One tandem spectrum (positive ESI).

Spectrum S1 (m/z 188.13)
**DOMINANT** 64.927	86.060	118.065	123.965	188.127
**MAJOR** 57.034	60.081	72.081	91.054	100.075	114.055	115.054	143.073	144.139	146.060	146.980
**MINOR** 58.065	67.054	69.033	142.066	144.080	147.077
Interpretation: Fragments with one fitting formula: 144.139 C8H18NO+, 118.065 C8H8N+, 115.054 C9H7+, 114.055 C5H8NO2+, 72.081 C4H10N+, 69.033 C4H5O+, 67.054 C5H7+, 60.081 C3H10N+, 58.065 C3H8N+, 57.034 C3H5O+. Eluted at 625 s.

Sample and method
Source: Homo sapiens
Instrument: Q Exactive
Clinical group: resistant hypertension patients
Extract: chloroform/methanol/water (1:3:1)
Smoking: NonSmoker
Material: urine
Method: pHILIC, Q Exactive, positive mode MS/MS
Title: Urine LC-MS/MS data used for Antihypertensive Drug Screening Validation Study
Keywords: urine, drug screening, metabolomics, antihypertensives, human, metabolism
